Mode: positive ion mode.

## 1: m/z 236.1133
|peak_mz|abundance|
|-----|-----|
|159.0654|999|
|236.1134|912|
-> [M+NH4]+ of C9H14O6; a weak lead is triacetin, CC(=O)OCC(COC(C)=O)OC(C)=O or something close to it. Estimated probability 0.64. RT 168 s.
Possible structures for C9H14O6 [M+NH4]+ (probability): triacetin, CC(=O)OCC(COC(C)=O)OC(C)=O: 0.49; none of these: 0.51

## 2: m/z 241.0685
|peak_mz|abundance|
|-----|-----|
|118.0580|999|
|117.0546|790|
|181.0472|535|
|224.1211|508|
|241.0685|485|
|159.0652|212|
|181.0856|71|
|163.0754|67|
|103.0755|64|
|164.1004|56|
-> Mass differences fit C2H4O2 to 181.0472. Ion formula C9H14NaO6+; adduct and structure open. Estimated probability 1.00. RT 169 s.

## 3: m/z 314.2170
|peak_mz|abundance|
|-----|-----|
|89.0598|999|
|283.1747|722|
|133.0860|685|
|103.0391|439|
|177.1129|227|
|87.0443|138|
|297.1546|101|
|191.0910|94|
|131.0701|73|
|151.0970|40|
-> Mass differences fit CH5N to 283.1747. Likely formula C13H28O7 ([M+NH4]+, ion C13H32NO7+). Estimated probability 0.85. RT 170 s.
Possible structures for C13H28O7 [M+NH4]+ (probability): hexaethylene glycol monomethyl ether, COCCOCCOCCOCCOCCOCCO: 0.46; none of these: 0.54

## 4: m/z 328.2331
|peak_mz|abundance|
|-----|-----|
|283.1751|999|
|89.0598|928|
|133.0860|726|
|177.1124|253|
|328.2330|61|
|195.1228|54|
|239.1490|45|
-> Mass differences fit C2H7N to 283.1751. [M+NH4]+ of C14H30O7; best candidate, uncertain: CCOCCOCCOCCOCCOCCOCCO. Estimated probability 0.63. RT 172 s.
Possible structures for C14H30O7 [M+NH4]+ (probability): CCOCCOCCOCCOCCOCCOCCO: 0.63; none of these: 0.37

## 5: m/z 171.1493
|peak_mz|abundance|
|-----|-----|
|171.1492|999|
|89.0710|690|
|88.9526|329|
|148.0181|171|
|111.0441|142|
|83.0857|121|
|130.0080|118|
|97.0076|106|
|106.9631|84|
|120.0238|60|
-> Likely formula C9H18N2O ([M+H]+, ion C9H19N2O+). RT 174 s.

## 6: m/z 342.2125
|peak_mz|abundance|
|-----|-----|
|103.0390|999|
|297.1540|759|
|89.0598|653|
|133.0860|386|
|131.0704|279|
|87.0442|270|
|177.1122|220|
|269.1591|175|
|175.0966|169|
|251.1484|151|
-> Mass differences fit C2H7N to 297.1540, C3H9NO2 to 251.1484. [M+NH4]+ of C14H28O8; a weak lead is CCOC(=O)COCCOCCOCCOCCOCCO or something close to it. Estimated probability 0.51. RT 177 s.
Possible structures for C14H28O8 [M+NH4]+ (probability): CCOC(=O)COCCOCCOCCOCCOCCO: 0.42; none of these: 0.58

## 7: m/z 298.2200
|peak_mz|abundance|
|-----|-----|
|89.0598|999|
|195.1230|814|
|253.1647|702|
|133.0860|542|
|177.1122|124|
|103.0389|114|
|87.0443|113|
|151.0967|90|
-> Low-mass fragments fit 89.0598 C4H9O2+, 87.0443 C4H7O2+. Often a marker: 89.0598 (polyethylene glycol unit); isomers are possible. RT 179 s.

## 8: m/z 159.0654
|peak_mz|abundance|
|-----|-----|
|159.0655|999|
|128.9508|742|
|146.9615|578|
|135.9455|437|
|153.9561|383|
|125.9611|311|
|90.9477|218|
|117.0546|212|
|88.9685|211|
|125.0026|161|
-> Reads as inorganic or metal-containing ion. Estimated probability 0.80. RT 186 s.

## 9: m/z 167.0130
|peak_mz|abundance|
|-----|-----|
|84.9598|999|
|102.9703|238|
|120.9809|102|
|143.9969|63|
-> Reads as inorganic or metal-containing ion. Estimated probability 0.80. RT 188 s.

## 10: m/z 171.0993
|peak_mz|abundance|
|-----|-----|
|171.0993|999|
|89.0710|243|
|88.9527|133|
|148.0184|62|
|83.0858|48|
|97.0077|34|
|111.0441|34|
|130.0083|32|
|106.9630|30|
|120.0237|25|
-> Ion formula C7H16NaO3+; adduct and structure open. Another ion of the same compound would help confirm this. RT 190 s.

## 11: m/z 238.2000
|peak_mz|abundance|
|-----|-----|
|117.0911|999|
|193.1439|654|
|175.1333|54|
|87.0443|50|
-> Best ion formula, uncertain: C11H28NO4+. Estimated probability 0.67. RT 195 s.
Possible structures for C11H24O4 [M+NH4]+ (probability): 1-[1-(1-ethoxypropan-2-yloxy)propan-2-yloxy]propan-2-ol, CCOCC(C)OCC(C)OCC(C)O: 0.13; 3-[3-(3-ethoxypropoxy)propoxy]propan-1-ol, CCOCCCOCCCOCCCO: 0.05; none of these: 0.82

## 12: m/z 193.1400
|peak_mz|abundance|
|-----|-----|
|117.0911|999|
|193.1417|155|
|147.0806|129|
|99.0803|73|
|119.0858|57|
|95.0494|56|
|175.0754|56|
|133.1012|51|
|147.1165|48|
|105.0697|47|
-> No annotation. RT 195 s.

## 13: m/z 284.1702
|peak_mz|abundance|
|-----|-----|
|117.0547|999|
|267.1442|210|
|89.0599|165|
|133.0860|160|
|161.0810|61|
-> Mass differences fit NH3 to 267.1442. [M+NH4]+ of C11H22O7; best candidate, uncertain: COC(=O)COCCOCCOCCOCCO. Estimated probability 0.69. RT 198 s.
Possible structures for C11H22O7 [M+NH4]+ (probability): COC(=O)COCCOCCOCCOCCO: 0.69; none of these: 0.31

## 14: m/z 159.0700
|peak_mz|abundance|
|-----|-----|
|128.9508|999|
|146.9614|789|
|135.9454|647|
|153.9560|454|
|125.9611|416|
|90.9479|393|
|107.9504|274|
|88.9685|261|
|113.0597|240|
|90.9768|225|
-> Reads as inorganic or metal-containing ion. A better scan would help confirm this. Estimated probability 0.78. RT 204 s.

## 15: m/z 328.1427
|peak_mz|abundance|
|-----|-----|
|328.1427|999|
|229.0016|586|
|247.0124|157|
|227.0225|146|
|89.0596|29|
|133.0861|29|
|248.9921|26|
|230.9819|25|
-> Best ion formula, uncertain: C19H19N3NaO+. Another ion of the same compound would help confirm this. RT 206 s.

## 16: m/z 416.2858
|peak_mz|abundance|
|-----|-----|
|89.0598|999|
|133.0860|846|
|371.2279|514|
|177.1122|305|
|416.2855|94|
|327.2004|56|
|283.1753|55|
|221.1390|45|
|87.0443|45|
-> Mass differences fit C2H7N to 371.2279. Likely formula C18H38O9 ([M+NH4]+, ion C18H42NO9+). Estimated probability 0.84. RT 213 s.
Possible structures for C18H38O9 [M+NH4]+ (probability): 3,6,9,12,15,18,21,24-octaoxahexacosan-1-ol, CCOCCOCCOCCOCCOCCOCCOCCOCCO: 0.41; none of these: 0.59

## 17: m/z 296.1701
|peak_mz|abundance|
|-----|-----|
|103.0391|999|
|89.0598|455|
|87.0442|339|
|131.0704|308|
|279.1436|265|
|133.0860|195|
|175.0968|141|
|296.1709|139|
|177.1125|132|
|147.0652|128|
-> Mass differences fit NH3 to 279.1436. [M+NH4]+ of C12H22O7; best candidate, uncertain: 1,4,7,10,13,16-hexaoxacyclooctadecan-2-one, O=C1COCCOCCOCCOCCOCCO1. Estimated probability 0.66. RT 214 s.
Possible structures for C12H22O7 [M+NH4]+ (probability): 1,4,7,10,13,16-hexaoxacyclooctadecan-2-one, O=C1COCCOCCOCCOCCOCCO1: 0.66; none of these: 0.34

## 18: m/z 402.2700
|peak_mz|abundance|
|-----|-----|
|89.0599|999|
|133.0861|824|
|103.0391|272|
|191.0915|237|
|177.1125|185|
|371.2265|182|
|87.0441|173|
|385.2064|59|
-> [M+NH4]+ of C17H36O9; best candidate, uncertain: COCCOCCOCCOCCOCCOCCOCCOCCO. Estimated probability 0.56. RT 215 s.
Possible structures for C17H36O9 [M+NH4]+ (probability): COCCOCCOCCOCCOCCOCCOCCOCCO: 0.56; none of these: 0.44

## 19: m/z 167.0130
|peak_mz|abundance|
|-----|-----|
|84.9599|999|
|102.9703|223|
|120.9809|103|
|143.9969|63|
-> Reads as inorganic or metal-containing ion. Estimated probability 0.80. RT 216 s.

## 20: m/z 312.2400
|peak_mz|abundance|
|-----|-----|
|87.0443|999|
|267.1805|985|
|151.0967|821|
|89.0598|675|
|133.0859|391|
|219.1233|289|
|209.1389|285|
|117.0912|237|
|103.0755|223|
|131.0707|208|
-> Likely formula C14H30O6 ([M+NH4]+, ion C14H34NO6+). Estimated probability 0.75. RT 217 s.

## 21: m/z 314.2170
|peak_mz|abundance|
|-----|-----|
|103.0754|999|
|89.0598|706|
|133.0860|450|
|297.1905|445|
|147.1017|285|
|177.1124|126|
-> Mass differences fit NH3 to 297.1905. Likely hexaethylene glycol monomethyl ether, COCCOCCOCCOCCOCCOCCO (C13H28O7, [M+NH4]+). Estimated probability 0.80. RT 218 s.
Possible structures for C13H28O7 [M+NH4]+ (probability): hexaethylene glycol monomethyl ether, COCCOCCOCCOCCOCCOCCO: 0.80; none of these: 0.20

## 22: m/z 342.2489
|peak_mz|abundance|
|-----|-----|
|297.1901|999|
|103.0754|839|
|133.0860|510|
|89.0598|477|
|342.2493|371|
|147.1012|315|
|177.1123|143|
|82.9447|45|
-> Mass differences fit C2H7N to 297.1901. Likely formula C15H32O7 ([M+NH4]+, ion C15H36NO7+). A better scan would help confirm this. Estimated probability 0.75. RT 218 s.

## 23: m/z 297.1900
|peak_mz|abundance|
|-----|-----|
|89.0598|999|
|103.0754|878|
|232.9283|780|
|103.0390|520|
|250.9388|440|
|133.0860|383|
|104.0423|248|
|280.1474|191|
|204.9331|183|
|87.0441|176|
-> [M+H]+ of C13H28O7; best candidate, uncertain: hexaethylene glycol monomethyl ether, COCCOCCOCCOCCOCCOCCO. Estimated probability 0.51. RT 218 s.
Possible structures for C13H28O7 [M+H]+ (probability): hexaethylene glycol monomethyl ether, COCCOCCOCCOCCOCCOCCO: 0.51; none of these: 0.49

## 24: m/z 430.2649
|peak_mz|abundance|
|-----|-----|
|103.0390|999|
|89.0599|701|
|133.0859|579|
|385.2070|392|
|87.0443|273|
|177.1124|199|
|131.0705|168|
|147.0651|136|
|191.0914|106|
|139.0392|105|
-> Mass differences fit C2H7N to 385.2070. [M+NH4]+ of C18H36O10; best candidate, uncertain: CCOC(=O)COCCOCCOCCOCCOCCOCCOCCO. Estimated probability 0.68. RT 218 s.
Possible structures for C18H36O10 [M+NH4]+ (probability): CCOC(=O)COCCOCCOCCOCCOCCOCCOCCO: 0.68; COC(=O)CCOCCOCCOCCOCCOCCOCCOCCO: 0.05; none of these: 0.27

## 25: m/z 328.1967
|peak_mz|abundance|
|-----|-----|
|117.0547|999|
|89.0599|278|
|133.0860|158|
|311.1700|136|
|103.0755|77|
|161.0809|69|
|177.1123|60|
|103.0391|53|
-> Mass differences fit NH3 to 311.1700. Likely COC(=O)COCCOCCOCCOCCOCCO (C13H26O8, [M+NH4]+). Estimated probability 0.73. RT 223 s.
Possible structures for C13H26O8 [M+NH4]+ (probability): COC(=O)COCCOCCOCCOCCOCCO: 0.73; none of these: 0.27

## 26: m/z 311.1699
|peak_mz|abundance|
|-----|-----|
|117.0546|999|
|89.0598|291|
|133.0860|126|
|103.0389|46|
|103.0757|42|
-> [M+H]+ of C13H26O8; best candidate, uncertain: COC(=O)COCCOCCOCCOCCOCCO. Likely class: Carboxylic acids and derivatives. Estimated probability 0.64. RT 226 s.
Possible structures for C13H26O8 [M+H]+ (probability): COC(=O)COCCOCCOCCOCCOCCO: 0.64; none of these: 0.36

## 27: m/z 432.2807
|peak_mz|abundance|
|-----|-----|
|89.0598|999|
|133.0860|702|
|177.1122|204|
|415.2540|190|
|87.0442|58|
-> Mass differences fit NH3 to 415.2540. Likely Nonaethylene glycol, OCCOCCOCCOCCOCCOCCOCCOCCOCCO (C18H38O10, [M+NH4]+). Estimated probability 0.88. RT 228 s.
Possible structures for C18H38O10 [M+NH4]+ (probability): Nonaethylene glycol, OCCOCCOCCOCCOCCOCCOCCOCCOCCO: 0.88; none of these: 0.12

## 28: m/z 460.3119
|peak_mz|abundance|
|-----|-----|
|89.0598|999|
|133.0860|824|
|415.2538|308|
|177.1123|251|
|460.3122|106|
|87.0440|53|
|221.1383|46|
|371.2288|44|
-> Mass differences fit C2H7N to 415.2538. [M+NH4]+ of C20H42O10; best candidate, uncertain: PEG-10EO, CCOCCOCCOCCOCCOCCOCCOCCOCCOCCO. Likely class: Organooxygen compounds. Estimated probability 0.55. RT 229 s.
Possible structures for C20H42O10 [M+NH4]+ (probability): PEG-10EO, CCOCCOCCOCCOCCOCCOCCOCCOCCOCCO: 0.55; none of these: 0.45

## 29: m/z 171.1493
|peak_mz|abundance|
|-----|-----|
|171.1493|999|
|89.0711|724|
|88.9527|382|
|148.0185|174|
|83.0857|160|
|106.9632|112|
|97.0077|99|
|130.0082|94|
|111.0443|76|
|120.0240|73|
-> Likely formula C9H18N2O ([M+H]+, ion C9H19N2O+). RT 230 s.

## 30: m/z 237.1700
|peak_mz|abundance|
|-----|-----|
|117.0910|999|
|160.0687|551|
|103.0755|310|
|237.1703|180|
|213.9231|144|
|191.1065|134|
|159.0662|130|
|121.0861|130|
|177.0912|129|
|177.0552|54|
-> Best ion formula, uncertain: C11H25O5+. Estimated probability 0.64. RT 234 s.

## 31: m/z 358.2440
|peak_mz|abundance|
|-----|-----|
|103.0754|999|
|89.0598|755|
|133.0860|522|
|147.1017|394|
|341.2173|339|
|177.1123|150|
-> Mass differences fit NH3 to 341.2173. Likely COCCOCCOCCOCCOCCOCCOCCO (C15H32O8, [M+NH4]+). Estimated probability 0.76. RT 237 s.
Possible structures for C15H32O8 [M+NH4]+ (probability): COCCOCCOCCOCCOCCOCCOCCO: 0.76; none of these: 0.24

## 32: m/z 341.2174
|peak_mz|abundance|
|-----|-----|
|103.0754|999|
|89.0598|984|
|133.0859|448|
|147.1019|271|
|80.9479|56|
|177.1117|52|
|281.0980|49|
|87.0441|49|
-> [M+H]+ of C15H32O8; best candidate, uncertain: COCCOCCOCCOCCOCCOCCOCCO. Estimated probability 0.70. RT 238 s.
Possible structures for C15H32O8 [M+H]+ (probability): COCCOCCOCCOCCOCCOCCOCCO: 0.70; none of these: 0.30

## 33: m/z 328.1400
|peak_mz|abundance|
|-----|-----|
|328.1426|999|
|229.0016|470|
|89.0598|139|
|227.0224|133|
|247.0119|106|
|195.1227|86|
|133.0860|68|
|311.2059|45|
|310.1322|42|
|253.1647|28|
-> Low-mass fragments fit 133.0860 C6H13O3+, 89.0598 C4H9O2+. Often a marker: 89.0598 (polyethylene glycol unit); isomers are possible. RT 239 s.

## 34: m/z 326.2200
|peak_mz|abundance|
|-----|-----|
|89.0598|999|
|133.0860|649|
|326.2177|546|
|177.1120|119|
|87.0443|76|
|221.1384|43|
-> Best ion formula, uncertain: C14H32NO7+. Estimated probability 0.77. RT 241 s.

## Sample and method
Source given for the study: environmental samples
Acquired on: Q Exactive
Sample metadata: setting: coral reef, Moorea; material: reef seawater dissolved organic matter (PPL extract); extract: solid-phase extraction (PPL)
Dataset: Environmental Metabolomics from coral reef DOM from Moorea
